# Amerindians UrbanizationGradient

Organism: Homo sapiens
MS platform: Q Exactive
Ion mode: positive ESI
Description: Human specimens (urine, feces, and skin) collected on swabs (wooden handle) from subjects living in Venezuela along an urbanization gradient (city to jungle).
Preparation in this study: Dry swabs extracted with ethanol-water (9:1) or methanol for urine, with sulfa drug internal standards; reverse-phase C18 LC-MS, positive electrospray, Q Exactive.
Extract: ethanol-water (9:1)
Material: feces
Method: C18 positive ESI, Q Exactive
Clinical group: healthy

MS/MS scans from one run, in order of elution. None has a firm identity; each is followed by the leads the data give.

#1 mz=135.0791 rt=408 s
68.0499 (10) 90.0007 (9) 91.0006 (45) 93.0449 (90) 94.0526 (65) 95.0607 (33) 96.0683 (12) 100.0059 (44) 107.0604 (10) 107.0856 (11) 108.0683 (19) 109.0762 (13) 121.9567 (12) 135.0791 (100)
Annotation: Precursor loses HCN to 108.0683. Fragments with one fitting formula: 107.0856 C8H11+, 107.0604 C6H7N2+, 95.0607 C5H7N2+, 93.0449 C5H5N2+, 68.0499 C4H6N+.

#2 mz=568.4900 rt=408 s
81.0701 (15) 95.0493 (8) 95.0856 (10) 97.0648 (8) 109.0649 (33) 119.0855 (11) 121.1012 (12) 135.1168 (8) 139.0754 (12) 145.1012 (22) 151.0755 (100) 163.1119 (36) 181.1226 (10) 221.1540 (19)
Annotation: Ranked ion formulas (unconfirmed): C34H66NO5+ (100% of fragment height). Fragments with one fitting formula: 145.1012 C11H13+, 135.1168 C10H15+, 119.0855 C9H11+, 95.0856 C7H11+, 81.0701 C6H9+.

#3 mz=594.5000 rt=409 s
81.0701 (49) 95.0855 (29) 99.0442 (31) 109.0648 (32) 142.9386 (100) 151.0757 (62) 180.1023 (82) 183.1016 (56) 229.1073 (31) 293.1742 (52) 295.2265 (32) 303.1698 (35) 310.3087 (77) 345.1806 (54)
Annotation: Fragments with one fitting formula: 95.0855 C7H11+, 81.0701 C6H9+.

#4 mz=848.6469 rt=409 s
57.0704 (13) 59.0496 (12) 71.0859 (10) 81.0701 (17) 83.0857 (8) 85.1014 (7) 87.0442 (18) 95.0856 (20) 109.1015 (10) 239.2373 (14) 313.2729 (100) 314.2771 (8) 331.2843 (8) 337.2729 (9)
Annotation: Fragments with one fitting formula: 109.1015 C8H13+, 95.0856 C7H11+, 87.0442 C4H7O2+, 85.1014 C6H13+, 83.0857 C6H11+, 81.0701 C6H9+, 71.0859 C5H11+, 59.0496 C3H7O+, 57.0704 C4H9+.

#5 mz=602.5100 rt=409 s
67.0545 (21)[C5H7+] 81.0701 (51)[C6H9+] 83.0858 (16)[C6H11+] 95.0856 (48)[C7H11+] 109.1013 (27)[C8H13+] 121.1012 (18) 123.0805 (46)[C8H11O+] 123.1169 (17)[C9H15+] 135.1169 (21)[C10H15+] 141.0910 (19)[C8H13O2+] 149.1322 (18)[C11H17+] 169.0863 (35)[C9H13O3+] 187.0966 (100)[C9H15O4+] 319.1881 (49)
Annotation: Tentative composition C38H68NO4+. This scan alone may not settle the call.

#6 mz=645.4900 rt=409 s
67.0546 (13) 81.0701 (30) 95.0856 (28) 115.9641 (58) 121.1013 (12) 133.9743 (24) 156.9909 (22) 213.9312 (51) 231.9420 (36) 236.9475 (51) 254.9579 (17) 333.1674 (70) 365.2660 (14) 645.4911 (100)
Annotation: Fragments with one fitting formula: 95.0856 C7H11+, 81.0701 C6H9+, 67.0546 C5H7+.

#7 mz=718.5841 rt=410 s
60.0449 (16)[C2H6NO+] 67.0546 (9)[C5H7+] 69.0703 (9)[C5H9+] 81.0701 (20)[C6H9+] 83.0858 (9)[C6H11+] 95.0857 (19)[C7H11+] 97.1014 (9)[C7H13+] 109.1012 (11)[C8H13+] 266.2841 (36)[C18H36N+] 272.2576 (13)[C16H34NO2+] 284.2943 (37)[C18H38NO+] 538.5194 (100)[C34H68NO3+] 539.5211 (12) 556.5303 (20)[C34H70NO4+]
Annotation: A weak lead: HexCer 34:0;O3, C40H79NO9, [M+H]+.

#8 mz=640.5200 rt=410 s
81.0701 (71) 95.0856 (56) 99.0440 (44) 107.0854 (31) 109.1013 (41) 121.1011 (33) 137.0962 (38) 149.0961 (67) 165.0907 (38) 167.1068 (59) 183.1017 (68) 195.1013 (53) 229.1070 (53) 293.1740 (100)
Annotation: Fragments with one fitting formula: 109.1013 C8H13+, 107.0854 C8H11+, 95.0856 C7H11+, 81.0701 C6H9+.
